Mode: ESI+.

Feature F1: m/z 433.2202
81.0338:6[C5H5O+] 89.0598:10[C4H9O2+] 99.0441:9[C5H7O2+] 107.0857:6[C8H11+] 144.0445:9 389.2800:24 397.1988:7 415.2091:64[C22H32NaO6+] 416.2125:18 433.2198:100[C22H34NaO7+ (precursor)]
Assignment: Best ion formula, uncertain: C22H34NaO7+. It comes off at 3.9 min.

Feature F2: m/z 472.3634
69.0702:100[C5H9+] 81.0701:27[C6H9+] 95.0856:23[C7H11+] 107.0856:29[C8H11+] 109.1013:36[C8H13+] 111.1169:24[C8H15+] 121.1014:25[C9H13+] 127.1120:23[C8H15O+] 145.1016:24[C11H13+] 401.3055:59[C26H41O3+]
Assignment: Best ion formula, uncertain: C26H50NO6+. It comes off at 3.9 min.

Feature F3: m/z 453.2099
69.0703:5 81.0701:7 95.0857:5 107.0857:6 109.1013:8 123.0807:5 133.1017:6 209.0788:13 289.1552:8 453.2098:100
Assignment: Small ions: 133.1017 C10H13+, 123.0807 C8H11O+, 109.1013 C8H13+, 107.0857 C8H11+, 95.0857 C7H11+, 81.0701 C6H9+, 69.0703 C5H9+. It comes off at 3.9 min.

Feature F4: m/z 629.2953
89.0597:16 133.0862:6 147.0660:7 180.1021:6[C10H14NO2+] 295.1423:15[C16H20N2NaO2+] 313.1524:100[C16H22N2NaO3+] 314.1560:12 315.1682:8[C16H24N2NaO3+] 381.1423:20 382.1483:6
Assignment: Ion C33H42N4NaO7+, likely [M+Na]+ of C33H42N4O7; structure open. It comes off at 3.9 min.

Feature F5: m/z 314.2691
55.0547:3 81.0701:5[C6H9+] 105.0338:4[C7H5O+] 109.0649:4[C7H9O+] 109.1014:3 114.1279:100[C7H16N+] 115.1313:5 127.0757:5[C7H11O2+] 149.0599:29 314.2691:4[C18H36NO3+ (precursor)]
Assignment: Best ion formula, uncertain: C18H36NO3+. A better scan would help confirm this. It comes off at 3.9 min.

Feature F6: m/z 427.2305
59.0496:3[C3H7O+] 95.0494:2[C6H7O+] 95.0855:3[C7H11+] 121.1016:2[C9H13+] 125.0965:2[C8H13O+] 133.0652:2[C9H9O+] 133.1016:3[C10H13+] 211.0948:2[C9H16NaO4+] 303.1709:2 427.2307:100[C20H36NaO8+ (precursor)]
Assignment: Best ion formula, uncertain: C20H36NaO8+. A better scan would help confirm this. It comes off at 3.9 min.

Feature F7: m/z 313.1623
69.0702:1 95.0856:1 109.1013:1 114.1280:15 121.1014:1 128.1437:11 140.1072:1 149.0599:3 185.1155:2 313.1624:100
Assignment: The ion is C14H26NaO6+. Another ion of the same compound would help confirm this. It comes off at 3.9 min.

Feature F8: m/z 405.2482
83.0857:27[C6H11+] 97.1013:40[C7H13+] 107.0856:25[C8H11+] 125.0964:100[C8H13O+] 171.1017:27[C9H15O3+] 189.1128:41[C9H17O4+] 227.1277:45[C12H19O4+] 245.1386:42[C12H21O5+] 325.1797:33 387.2360:36
Assignment: Best ion formula, uncertain: C20H37O8+. It comes off at 3.9 min.

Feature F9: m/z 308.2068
89.0598:37[C4H9O2+] 101.0599:7[C5H9O2+] 107.0704:17[C4H11O3+] 111.0442:16[C6H7O2+] 145.1225:25[C8H17O2+] 155.0704:27[C8H11O3+] 163.1329:68[C8H19O3+] 173.0811:100 174.0843:10 217.1073:9
Assignment: The ion is C14H30NO6+. It comes off at 3.9 min.

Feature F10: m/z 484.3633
69.0702:16[C5H9+] 81.0702:18[C6H9+] 95.0856:27[C7H11+] 107.0857:15[C8H11+] 109.1014:21[C8H13+] 127.1119:16[C8H15O+] 413.3055:100[C27H41O3+] 414.3091:36 415.3199:15 431.3147:25
Assignment: Ion C27H50NO6+, likely [M+NH4]+ of C27H46O6; structure open. It comes off at 3.9 min.
Chance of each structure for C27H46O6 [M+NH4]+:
CC(CCCC(C)(O)C(=O)O)C1CCC2C3C(O)CC4CC(O)CCC4(C)C3CC(O)C12C (0.10)
CC(CCC(O)C(C)C(=O)O)C1CCC2C3C(O)CC4CC(O)CCC4(C)C3CC(O)C12C (0.05)
CCC1C(O)C2C(CC(O)C3(C)C(C(C)CC(CO)C(=O)O)CCC23)C2(C)CCC(O)CC12 (0.05)
something else (0.80)

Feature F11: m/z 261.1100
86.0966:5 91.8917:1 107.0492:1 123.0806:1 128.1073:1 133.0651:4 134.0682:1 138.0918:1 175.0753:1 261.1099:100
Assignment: Small ions: 138.0918 C8H12NO+, 128.1073 C7H14NO+, 123.0806 C8H11O+, 107.0492 C7H7O+, 86.0966 C5H12N+. Possible markers: 86.0966 (leucine or isoleucine immonium). It comes off at 3.9 min.

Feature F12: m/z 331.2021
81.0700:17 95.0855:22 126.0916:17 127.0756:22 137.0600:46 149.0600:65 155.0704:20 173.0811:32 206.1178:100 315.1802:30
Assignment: Small ions: 155.0704 C8H11O3+, 137.0600 C8H9O2+, 127.0756 C7H11O2+, 126.0916 C7H12NO+, 95.0855 C7H11+, 81.0700 C6H9+. Candidate ion formulas, none certain: C19H27N2O3+ 0.27. It comes off at 4.0 min.

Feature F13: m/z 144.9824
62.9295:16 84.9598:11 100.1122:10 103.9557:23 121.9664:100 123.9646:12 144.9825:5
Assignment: Reads as inorganic or metal-containing ion. It comes off at 4.0 min.

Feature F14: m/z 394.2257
67.0546:62[C5H7+] 81.0701:100[C6H9+] 93.0700:45[C7H9+] 95.0856:80[C7H11+] 107.0857:52[C8H11+] 109.1013:55[C8H13+] 121.1013:44[C9H13+] 277.2164:71 279.2321:58 359.1884:69[C18H31O5S+]
Assignment: Ion C18H36NO6S+, likely [M+NH4]+ of C18H32O6S; structure open. It comes off at 4.0 min.

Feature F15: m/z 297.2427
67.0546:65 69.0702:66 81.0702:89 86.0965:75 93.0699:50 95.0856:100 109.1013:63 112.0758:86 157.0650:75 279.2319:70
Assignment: Precursor loses H2O to 279.2319. Small ions: 109.1013 C8H13+, 95.0856 C7H11+, 93.0699 C7H9+, 86.0965 C5H12N+, 81.0702 C6H9+, 69.0702 C5H9+, 67.0546 C5H7+. Possible markers: 86.0965 (leucine or isoleucine immonium). It comes off at 4.0 min.

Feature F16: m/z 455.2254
81.0700:7[C6H9+] 107.0857:6[C8H11+] 121.1014:7[C9H13+] 125.0964:8[C8H13O+] 145.1013:6[C11H13+] 149.0962:6[C10H13O+] 189.1128:11[C9H17O4+] 211.0943:34[C9H16NaO4+] 267.1202:18[C12H20NaO5+] 455.2254:100[C21H36NaO9+ (precursor)]
Assignment: Best ion formula, uncertain: C21H36NaO9+. It comes off at 4.0 min.

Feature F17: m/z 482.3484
95.0857:26[C7H11+] 104.1071:100 251.1797:39[C19H23+] 285.1850:29 311.2014:33 393.2788:61[C27H37O2+] 411.2896:75[C27H39O3+] 429.3014:49[C27H41O4+] 447.3107:24[C27H43O5+] 466.3331:34
Assignment: The ion is C27H48NO6+. A better scan would help confirm this. It comes off at 4.1 min.

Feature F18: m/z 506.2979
97.1013:17[C7H13+] 125.0964:27[C8H13O+] 163.1118:18[C11H15O+] 181.1224:21[C11H17O2+] 189.1125:21[C9H17O4+] 191.1071:26[C12H15O2+] 227.1280:100[C12H19O4+] 245.1385:60[C12H21O5+] 283.1543:25[C15H23O5+] 301.1648:21[C15H25O6+]
Assignment: Best ion formula, uncertain: C24H44NO10+. It comes off at 4.1 min.

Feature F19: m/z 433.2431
81.0701:20[C6H9+] 97.1013:27[C7H13+] 109.1014:38[C8H13+] 125.0963:37[C8H13O+] 159.1171:16[C12H15+] 189.1128:21[C9H17O4+] 213.1643:17[C16H21+] 227.1279:36[C12H19O4+] 309.1236:100 397.3098:31
Assignment: The ion is C21H37O9+. A better scan would help confirm this. It comes off at 4.1 min.

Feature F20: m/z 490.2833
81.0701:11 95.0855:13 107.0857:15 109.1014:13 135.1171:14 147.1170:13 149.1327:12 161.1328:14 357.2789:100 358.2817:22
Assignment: The ion is C24H44NO7S+. It comes off at 4.1 min.

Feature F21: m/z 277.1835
81.0700:12[C6H9+] 83.0857:26[C6H11+] 91.8906:16 93.0699:14[C7H9+] 95.0856:14[C7H11+] 123.1171:22[C9H15+] 141.0702:100 157.0497:18 171.1381:67[C10H19O2+] 259.1725:34[C14H27O2S+]
Assignment: Ion C14H29O3S+, likely [M+H]+ of C14H28O3S; structure open. It comes off at 4.1 min.

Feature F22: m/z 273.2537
81.0701:31[C6H9+] 90.9768:22 91.8908:17 95.0856:51[C7H11+] 97.1013:19[C7H13+] 109.1014:37[C8H13+] 175.1483:48 193.1591:43 228.1960:100[C13H26NO2+] 255.2321:17
Assignment: Best ion formula, uncertain: C15H33N2O2+. The call may need more than this one scan. It comes off at 4.2 min.

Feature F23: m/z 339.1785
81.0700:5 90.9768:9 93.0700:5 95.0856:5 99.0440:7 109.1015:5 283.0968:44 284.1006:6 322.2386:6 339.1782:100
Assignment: The ion is C16H28NaO6+. Another ion of the same compound would help confirm this. It comes off at 4.2 min.

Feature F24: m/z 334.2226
55.0547:13[C4H7+] 81.0337:100[C5H5O+] 83.0858:43[C6H11+] 91.8917:22 111.0806:25[C7H11O+] 115.0757:20[C6H11O2+] 125.0965:20[C8H13O+] 129.0913:44[C7H13O2+] 157.0859:18[C8H13O3+] 175.0969:56[C8H15O4+]
Assignment: Ion C16H32NO6+, likely [M+NH4]+ of C16H28O6; structure open. It comes off at 4.2 min.

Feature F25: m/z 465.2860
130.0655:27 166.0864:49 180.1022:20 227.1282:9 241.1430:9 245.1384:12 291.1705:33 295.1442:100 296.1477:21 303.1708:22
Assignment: Small ions: 130.0655 C9H8N+. Possible markers: 130.0655 (indole methylene). It comes off at 4.2 min.

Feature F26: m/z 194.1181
82.0654:13[C5H8N+] 82.9894:18 89.0598:17 94.0652:33[C6H8N+] 110.0603:10[C6H8NO+] 135.0443:27[C8H7O2+] 135.1171:12[C10H15+] 138.0553:100[C7H8NO2+] 148.1124:42[C10H14N+] 194.1181:98[C11H16NO2+ (precursor)]
Assignment: Ion C11H16NO2+, likely [M+H]+ of C11H15NO2; structure open. It comes off at 4.2 min.

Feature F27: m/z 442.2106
69.0702:23[C5H9+] 73.0651:10[C4H9O+] 97.0649:8[C6H9O+] 115.0756:100[C6H11O2+] 116.0790:6 149.0600:7[C9H9O2+] 202.0843:14 313.1520:6 317.1262:11[C11H25O8S+] 442.2101:21[C18H36NO9S+ (precursor)]
Assignment: Ion C18H36NO9S+, likely [M+NH4]+ of C18H32O9S; structure open. It comes off at 4.2 min.

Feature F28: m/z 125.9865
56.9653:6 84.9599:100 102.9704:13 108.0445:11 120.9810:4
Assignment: Probably not a sample metabolite as such: calcium adduct ion, CaC3H4NO2+. It comes off at 4.2 min.

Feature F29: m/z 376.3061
67.0546:12[C5H7+] 81.0701:11[C6H9+] 107.0857:15[C8H11+] 133.1014:14[C10H13+] 151.1121:12[C10H15O+] 155.1069:16[C9H15O2+] 277.2172:24[C18H29O2+] 295.2271:100[C18H31O3+] 296.2308:17 313.2375:21[C18H33O4+]
Assignment: Best ion formula, uncertain: C20H42NO5+. It comes off at 4.2 min.
Chance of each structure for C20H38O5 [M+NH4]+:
13,14-dihydro Prostaglandin F1-alpha, CCCCCC(O)CCC1C(O)CC(O)C1CCCCCCC(=O)O (0.30)
CCCCCC(O)CCC1C(CCCCCCC(=O)O)CC(O)C1O (0.04)
ethyl 11-(2-butyl-1,3-dioxolan-2-yl)-3-hydroxyundecanoate, CCCCC1(CCCCCCCCC(O)CC(=O)OCC)OCCO1 (0.04)
ethyl 3-hydroxy-10-(2-pentyl-1,3-dioxolan-2-yl)decanoate, CCCCCC1(CCCCCCCC(O)CC(=O)OCC)OCCO1 (0.03)
something else (0.59)

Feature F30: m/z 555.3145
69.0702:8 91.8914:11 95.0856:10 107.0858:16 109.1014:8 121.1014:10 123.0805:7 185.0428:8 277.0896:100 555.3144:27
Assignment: Small ions: 123.0805 C8H11O+, 121.1014 C9H13+, 109.1014 C8H13+, 107.0858 C8H11+, 95.0856 C7H11+, 69.0702 C5H9+. Candidate ion formulas, none certain: C27H48NaO10+ 0.17. It comes off at 4.2 min.

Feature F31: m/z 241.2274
61.0401:15 69.0702:15[C5H9+] 73.0399:81[C2H5N2O+] 81.0701:6[C6H9+] 83.0857:10[C6H11+] 95.0856:8[C7H11+] 97.1013:8[C7H13+] 111.1172:5[C8H15+] 198.2223:6[C13H28N+] 241.2274:100[C14H29N2O+ (precursor)]
Assignment: Ion C14H29N2O+, likely [M+H]+ of C14H28N2O; structure open. It comes off at 4.3 min.
Chance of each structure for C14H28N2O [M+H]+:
4-undecylimidazolidin-2-one, CCCCCCCCCCCC1CNC(=O)N1 (0.08)
5,5-dipentyl-1,3-diazinan-2-one, CCCCCC1(CCCCC)CNC(=O)NC1 (0.07)
4,5,6-tri(propan-2-yl)-1,3-diazepan-2-one, CC(C)C1CNC(=O)NC(C(C)C)C1C(C)C (0.04)
CCCCCC1(CCCCC)CCNC(=O)N1 (in silico) (0.03)
something else (0.78)

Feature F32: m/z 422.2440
108.0811:6[C7H10N+] 130.0654:100[C9H8N+] 131.0688:11 150.0916:5[C9H12NO+] 168.1021:52[C9H14NO2+] 180.1020:35[C10H14NO2+] 181.1058:5 293.1860:28[C16H25N2O3+] 294.1905:5 371.2589:6
Assignment: Ion C25H32N3O3+, likely [M+H]+ of C25H31N3O3; structure open. It comes off at 4.3 min.

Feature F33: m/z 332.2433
81.0702:37[C6H9+] 95.0857:39[C7H11+] 109.1013:26[C8H13+] 149.0599:80[C9H9O2+] 153.0913:47[C9H13O2+] 215.1800:22[C16H23+] 251.2009:91[C16H27O2+] 261.1849:26[C17H25O2+] 279.1957:100[C17H27O3+] 297.2064:48[C17H29O4+]
Assignment: Tentatively 5-oxoheptadecanedioic acid, O=C(O)CCCCCCCCCCCC(=O)CCCC(=O)O or a related isomer (C17H30O5, [M+NH4]+). Likely class: Fatty Acyls. It comes off at 4.3 min.
Chance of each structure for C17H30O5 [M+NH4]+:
9-oxoheptadecanedioic acid, O=C(O)CCCCCCCC(=O)CCCCCCCC(=O)O (0.30)
5-oxoheptadecanedioic acid, O=C(O)CCCCCCCCCCCC(=O)CCCC(=O)O (0.04)
6-oxoheptadecanedioic acid, O=C(O)CCCCCCCCCCC(=O)CCCCC(=O)O (0.03)
something else (0.63)

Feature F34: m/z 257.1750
81.0701:28[C6H9+] 95.0857:37[C7H11+] 109.1014:21[C8H13+] 119.0860:25[C9H11+] 167.0858:22 175.1485:50[C13H19+] 193.1595:22[C13H21O+] 195.1172:39 221.1537:29[C14H21O2+] 257.1750:100[C14H25O4+ (precursor)]
Assignment: Tentatively the lipid FA 14:2;O2 (C14H24O4, [M+H]+). It comes off at 4.3 min.

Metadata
Sample origin: Homo sapiens
Mass spectrometer: Q Exactive
Study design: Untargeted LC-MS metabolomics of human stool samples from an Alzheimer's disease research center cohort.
Material: stool
Dataset: U19 Stanford ADRC Samples
Keywords: metabolomics, stool samples
